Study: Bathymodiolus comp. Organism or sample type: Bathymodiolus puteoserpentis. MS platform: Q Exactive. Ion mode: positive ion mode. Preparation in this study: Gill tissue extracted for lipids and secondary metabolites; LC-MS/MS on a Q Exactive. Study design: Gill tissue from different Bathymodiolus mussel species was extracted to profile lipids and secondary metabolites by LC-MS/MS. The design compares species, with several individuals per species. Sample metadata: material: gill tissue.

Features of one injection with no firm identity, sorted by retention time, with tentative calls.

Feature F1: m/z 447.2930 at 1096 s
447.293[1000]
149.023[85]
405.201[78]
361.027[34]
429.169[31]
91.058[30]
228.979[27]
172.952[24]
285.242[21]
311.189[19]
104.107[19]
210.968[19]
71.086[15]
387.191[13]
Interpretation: Composition C21H44NaO8+; not identified further. Another ion of the same compound would help confirm this.

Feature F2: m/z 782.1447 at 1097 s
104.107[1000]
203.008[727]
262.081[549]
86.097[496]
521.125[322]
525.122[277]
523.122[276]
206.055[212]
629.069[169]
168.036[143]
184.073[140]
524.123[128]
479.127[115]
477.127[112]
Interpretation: Fragments with one fitting formula: 104.107 C5H14NO+, 86.097 C5H12N+. Possible markers: 104.107 (choline).

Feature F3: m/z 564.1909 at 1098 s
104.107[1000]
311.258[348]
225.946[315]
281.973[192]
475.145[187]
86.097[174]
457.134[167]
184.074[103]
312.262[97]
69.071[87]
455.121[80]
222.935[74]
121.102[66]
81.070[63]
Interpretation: Fragments with one fitting formula: 121.102 C9H13+, 104.107 C5H14NO+, 86.097 C5H12N+, 81.070 C6H9+, 69.071 C5H9+. Possible markers: 104.107 (choline).

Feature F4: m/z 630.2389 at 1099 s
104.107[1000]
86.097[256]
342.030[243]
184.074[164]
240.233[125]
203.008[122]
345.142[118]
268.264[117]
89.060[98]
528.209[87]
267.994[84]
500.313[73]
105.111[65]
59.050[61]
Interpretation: Fragments with one fitting formula: 104.107 C5H14NO+, 89.060 C4H9O2+, 86.097 C5H12N+, 59.050 C3H7O+. Possible markers: 104.107 (choline).

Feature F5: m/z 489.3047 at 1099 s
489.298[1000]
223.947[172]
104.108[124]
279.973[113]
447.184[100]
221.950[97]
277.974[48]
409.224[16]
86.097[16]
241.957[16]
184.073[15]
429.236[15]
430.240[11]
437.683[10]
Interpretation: Fragments with one fitting formula: 104.108 C5H14NO+, 86.097 C5H12N+. Possible markers: 104.108 (choline).

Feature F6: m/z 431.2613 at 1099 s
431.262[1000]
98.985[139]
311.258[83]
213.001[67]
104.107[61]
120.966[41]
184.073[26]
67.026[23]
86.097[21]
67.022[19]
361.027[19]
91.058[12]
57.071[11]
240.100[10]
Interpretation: Fragments with one fitting formula: 104.107 C5H14NO+, 86.097 C5H12N+, 57.071 C4H9+. Possible markers: 104.107 (choline).

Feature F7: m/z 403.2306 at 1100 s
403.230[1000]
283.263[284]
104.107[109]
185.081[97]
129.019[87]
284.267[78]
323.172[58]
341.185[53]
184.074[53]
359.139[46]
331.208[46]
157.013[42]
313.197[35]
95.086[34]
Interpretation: Fragments with one fitting formula: 129.019 C5H5O4+, 104.107 C5H14NO+, 95.086 C7H11+. Possible markers: 104.107 (choline).

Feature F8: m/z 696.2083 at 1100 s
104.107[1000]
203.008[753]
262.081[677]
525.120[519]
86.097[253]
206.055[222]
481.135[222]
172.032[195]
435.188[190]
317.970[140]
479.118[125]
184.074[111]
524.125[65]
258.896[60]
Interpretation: Fragments with one fitting formula: 104.107 C5H14NO+, 86.097 C5H12N+. Possible markers: 104.107 (choline).
